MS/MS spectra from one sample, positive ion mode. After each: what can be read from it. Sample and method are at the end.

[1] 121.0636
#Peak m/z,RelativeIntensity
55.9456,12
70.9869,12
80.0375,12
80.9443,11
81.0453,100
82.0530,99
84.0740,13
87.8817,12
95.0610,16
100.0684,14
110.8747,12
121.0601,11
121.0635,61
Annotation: Fragments with one fitting formula: 81.0453 C4H5N2+. Observed at 454 s.

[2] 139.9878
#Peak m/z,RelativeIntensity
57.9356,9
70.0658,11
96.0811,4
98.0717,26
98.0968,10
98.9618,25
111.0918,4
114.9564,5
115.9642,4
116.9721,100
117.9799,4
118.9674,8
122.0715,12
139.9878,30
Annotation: Likely inorganic or metal-containing ion. Observed at 451 s.

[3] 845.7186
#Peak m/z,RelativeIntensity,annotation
117.1294,7,
164.8920,4,
221.8414,5,
236.2381,5,C16H30N+
252.2690,13,C17H34N+
264.2684,100,C18H34N+
265.2721,14,
278.2227,5,
346.0741,5,
401.7202,5,
496.1454,4,
529.0421,5,
592.1279,5,
622.9274,4,
791.3539,6,
Annotation: Tentative composition C48H97N2O9+. This ion alone may not settle the call. Observed at 457 s.

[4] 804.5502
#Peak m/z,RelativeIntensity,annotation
51.0758,5,
61.9590,6,
75.0597,6,
75.9959,6,
81.0704,11,C6H9+
86.0970,54,C5H12N+
91.8874,8,
146.9818,56,C2H5NaO4P+
162.2010,6,
170.0526,7,
176.1421,7,C10H19NNa+
184.0733,100,
226.1073,7,C11H16NO4+
267.2064,7,
309.8637,7,
335.1500,7,
347.0743,8,
352.0826,8,
367.1652,8,C17H29NaO5P+
460.1018,7,
496.3804,8,C32H50NO3+
552.0739,8,
578.6404,8,
610.3066,8,
718.2892,9,
Annotation: Tentative composition C44H80NNaO8P+. Class: Glycerophospholipids. Observed at 443 s.

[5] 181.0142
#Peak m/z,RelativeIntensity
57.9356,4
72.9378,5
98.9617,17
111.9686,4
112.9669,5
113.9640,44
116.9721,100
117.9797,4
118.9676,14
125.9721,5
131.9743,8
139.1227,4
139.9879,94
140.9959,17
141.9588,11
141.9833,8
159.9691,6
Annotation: Likely inorganic or metal-containing ion. Observed at 438 s.

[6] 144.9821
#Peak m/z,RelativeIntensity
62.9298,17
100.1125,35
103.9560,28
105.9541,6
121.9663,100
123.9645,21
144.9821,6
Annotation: Likely inorganic or metal-containing ion. Observed at 452 s.

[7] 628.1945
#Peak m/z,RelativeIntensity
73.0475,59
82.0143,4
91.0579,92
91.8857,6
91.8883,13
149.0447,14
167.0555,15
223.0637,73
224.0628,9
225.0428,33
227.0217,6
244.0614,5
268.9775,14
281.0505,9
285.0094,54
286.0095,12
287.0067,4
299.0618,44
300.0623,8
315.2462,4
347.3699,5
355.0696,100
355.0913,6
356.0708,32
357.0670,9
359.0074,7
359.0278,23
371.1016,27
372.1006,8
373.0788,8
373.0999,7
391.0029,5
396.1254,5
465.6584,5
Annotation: Likely siloxane background ion. Observed at 439 s.

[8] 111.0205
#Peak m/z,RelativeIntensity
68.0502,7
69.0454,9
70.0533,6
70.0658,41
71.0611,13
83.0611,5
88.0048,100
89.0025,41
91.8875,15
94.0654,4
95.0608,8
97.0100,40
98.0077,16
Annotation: No annotation. Observed at 457 s.

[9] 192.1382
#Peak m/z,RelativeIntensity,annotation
58.0659,6,C3H8N+
63.0464,6,
85.1212,5,
86.9293,5,
102.0569,5,
119.0493,100,C8H7O+ loss of C4H11N
120.0529,12,
124.0872,12,
135.0443,18,
149.0603,7,
154.8096,6,
158.9611,7,
162.1129,6,
176.0819,8,
192.1382,84,precursor
Annotation: Ion formula C12H18NO+; adduct and structure open. A better scan would help confirm this. Observed at 443 s.

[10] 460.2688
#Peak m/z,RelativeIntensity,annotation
57.0707,4,C4H9+
61.8933,5,
69.0342,5,C4H5O+
91.8887,15,
97.0289,5,C5H5O2+
119.0857,100,C9H11+
120.0890,7,
129.0548,6,C6H9O3+
135.0806,29,C9H11O+
137.1223,4,
151.1005,5,
152.0496,5,C11H6N+
235.0518,14,
280.1052,4,
286.8008,5,
291.1141,10,
295.3324,5,
299.8491,5,
301.0920,5,
313.0645,5,
332.2827,5,
347.1766,19,
Annotation: Tentative composition C26H38NO6+. A better scan would help confirm this. Observed at 451 s.

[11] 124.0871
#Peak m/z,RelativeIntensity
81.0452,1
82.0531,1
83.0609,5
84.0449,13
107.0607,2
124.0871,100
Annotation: Ion formula C6H10N3+; adduct and structure open. Observed at 435 s.

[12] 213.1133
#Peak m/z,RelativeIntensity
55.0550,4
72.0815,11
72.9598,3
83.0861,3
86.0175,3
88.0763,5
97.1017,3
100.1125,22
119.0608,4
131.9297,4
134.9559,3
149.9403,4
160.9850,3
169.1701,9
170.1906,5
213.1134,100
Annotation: Tentative composition C12H13N4+. This ion alone may not settle the call. Observed at 436 s.

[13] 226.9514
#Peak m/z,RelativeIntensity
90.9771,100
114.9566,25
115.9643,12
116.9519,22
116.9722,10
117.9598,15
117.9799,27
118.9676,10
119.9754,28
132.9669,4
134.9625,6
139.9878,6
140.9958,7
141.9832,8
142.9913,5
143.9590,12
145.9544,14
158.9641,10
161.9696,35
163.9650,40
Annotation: Likely inorganic or metal-containing ion. Observed at 438 s.

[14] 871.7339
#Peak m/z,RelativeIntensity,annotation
56.0503,4,C3H6N+
252.2684,16,C17H34N+
264.2684,100,C18H34N+
265.2719,15,
282.2786,7,
Annotation: Tentative composition C50H99N2O9+. Observed at 455 s.

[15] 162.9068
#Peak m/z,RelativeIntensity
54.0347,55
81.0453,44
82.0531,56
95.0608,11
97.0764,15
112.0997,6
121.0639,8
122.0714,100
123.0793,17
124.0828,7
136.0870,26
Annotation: No confident match or formula. Observed at 443 s.

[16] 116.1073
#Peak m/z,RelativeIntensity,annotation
55.0550,7,C4H7+ loss of C2H7NO
56.0504,4,C3H6N+ loss of C3H8O
58.0659,11,C3H8N+ loss of C3H6O
70.0658,11,C4H8N+ loss of C2H6O
71.0862,6,C5H11+ loss of CH3NO
72.0815,54,C4H10N+ loss of C2H4O
73.0767,5,
74.0971,39,C4H12N+ loss of C2H2O
81.0705,10,C6H9+ loss of H2O + NH3
98.0969,83,C6H12N+ loss of H2O
99.1003,7,
100.1125,100,
116.1073,35,precursor
Annotation: Ion formula C6H14NO+; adduct and structure open. Class: Organooxygen compounds. Observed at 457 s.

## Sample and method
Acquired on: Q Exactive
Study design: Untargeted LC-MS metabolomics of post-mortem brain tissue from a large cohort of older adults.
Run type: blank
Project: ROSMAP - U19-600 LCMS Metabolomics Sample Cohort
